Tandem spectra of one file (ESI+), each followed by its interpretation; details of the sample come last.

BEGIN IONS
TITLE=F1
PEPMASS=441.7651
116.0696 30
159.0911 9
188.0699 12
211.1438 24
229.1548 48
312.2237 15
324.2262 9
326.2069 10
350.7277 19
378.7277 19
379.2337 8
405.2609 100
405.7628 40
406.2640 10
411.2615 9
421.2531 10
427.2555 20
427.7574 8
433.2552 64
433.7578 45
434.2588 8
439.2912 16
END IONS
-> Fragments with one fitting formula: 116.0696 C5H10NO2+. Retention time: 5.5 min.

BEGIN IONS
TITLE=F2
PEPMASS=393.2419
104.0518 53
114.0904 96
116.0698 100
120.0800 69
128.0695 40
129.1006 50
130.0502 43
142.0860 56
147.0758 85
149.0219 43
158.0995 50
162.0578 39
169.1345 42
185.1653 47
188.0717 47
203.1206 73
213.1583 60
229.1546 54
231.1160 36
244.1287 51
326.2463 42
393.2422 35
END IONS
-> Fragments with one fitting formula: 169.1345 C9H17N2O+, 116.0698 C5H10NO2+. Retention time: 5.4 min.

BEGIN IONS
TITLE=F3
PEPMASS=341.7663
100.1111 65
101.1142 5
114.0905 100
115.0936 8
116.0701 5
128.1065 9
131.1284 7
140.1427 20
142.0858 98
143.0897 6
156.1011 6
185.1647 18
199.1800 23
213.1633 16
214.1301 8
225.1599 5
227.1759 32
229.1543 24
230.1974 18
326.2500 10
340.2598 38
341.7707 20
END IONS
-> Fragments with one fitting formula: 140.1427 C9H18N+, 131.1284 C5H15N4+, 100.1111 C6H14N+. Retention time: 5.2 min.

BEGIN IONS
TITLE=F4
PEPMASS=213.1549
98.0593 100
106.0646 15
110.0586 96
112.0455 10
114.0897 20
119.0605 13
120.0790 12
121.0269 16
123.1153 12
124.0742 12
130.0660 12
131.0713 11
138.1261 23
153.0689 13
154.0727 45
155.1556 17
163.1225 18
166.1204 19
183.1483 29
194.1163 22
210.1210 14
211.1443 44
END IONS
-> Unassigned. Retention time: 5.0 min.

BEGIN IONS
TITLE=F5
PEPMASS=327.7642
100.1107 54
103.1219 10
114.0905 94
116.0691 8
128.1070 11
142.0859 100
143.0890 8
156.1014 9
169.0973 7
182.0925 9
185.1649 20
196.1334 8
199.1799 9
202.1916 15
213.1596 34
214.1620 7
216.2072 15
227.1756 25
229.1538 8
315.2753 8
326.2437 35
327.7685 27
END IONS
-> Fragments with one fitting formula: 116.0691 C5H10NO2+, 103.1219 C5H15N2+, 100.1107 C6H14N+. Retention time: 5.2 min.

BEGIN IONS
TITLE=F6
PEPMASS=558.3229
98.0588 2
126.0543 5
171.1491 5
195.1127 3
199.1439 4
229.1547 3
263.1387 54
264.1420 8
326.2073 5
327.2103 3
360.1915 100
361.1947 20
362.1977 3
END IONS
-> Tentatively CC(C)C(N)C(=O)NC(C(=O)N1CCCC1C(=O)N1CCCC1C(=O)NC(Cc1ccccc1)C(=O)O)C(C)C or a related isomer (C29H43N5O6, [M+H]+). Confidence 0.70. Retention time: 5.3 min.
Structure candidates for C29H43N5O6 [M+H]+, most likely first: CC(C)C(N)C(=O)NC(C(=O)N1CCCC1C(=O)N1CCCC1C(=O)NC(Cc1ccccc1)C(=O)O)C(C)C 0.70; not listed 0.30
Fragment ions: 126.0543 = C6H8NO2+; 171.1491 = C9H19N2O+; 199.1439 = C10H19N2O2+; 360.1915 = C19H26N3O4+ (C10H18N2O2 lost)

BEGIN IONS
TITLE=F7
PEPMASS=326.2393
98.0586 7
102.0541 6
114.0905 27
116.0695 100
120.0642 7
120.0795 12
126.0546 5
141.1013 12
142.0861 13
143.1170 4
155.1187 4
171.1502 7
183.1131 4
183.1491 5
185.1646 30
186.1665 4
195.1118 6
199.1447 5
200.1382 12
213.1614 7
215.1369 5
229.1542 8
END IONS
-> Fragments with one fitting formula: 171.1502 C9H19N2O+, 120.0642 C4H10NO3+, 116.0695 C5H10NO2+, 102.0541 C4H8NO2+. Formula candidates: C17H32N3O3+ 0.09. Retention time: 5.0 min.

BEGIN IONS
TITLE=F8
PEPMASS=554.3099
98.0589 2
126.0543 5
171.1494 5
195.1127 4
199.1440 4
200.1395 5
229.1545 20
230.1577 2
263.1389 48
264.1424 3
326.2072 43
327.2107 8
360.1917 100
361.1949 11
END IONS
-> Ion C26H44N5O8+, likely [M+H]+ of C26H43N5O8; structure open. This scan alone may not settle the call. Confidence 0.78. Retention time: 5.3 min.
Fragment ions: 126.0543 = C6H8NO2+; 171.1494 = C9H19N2O+; 195.1127 = C10H15N2O2+; 229.1545 = C11H21N2O3+

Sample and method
Organism or sample type: Photorhabdus or Xenorhabdus
Instrument: impact
Preparation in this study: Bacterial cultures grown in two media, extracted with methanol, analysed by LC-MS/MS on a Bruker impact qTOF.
Extract: methanol
Material: bacterial culture extract
Method: Bruker impact qTOF LC-MS/MS
Title: PhotoXeno Thai screen
Keywords: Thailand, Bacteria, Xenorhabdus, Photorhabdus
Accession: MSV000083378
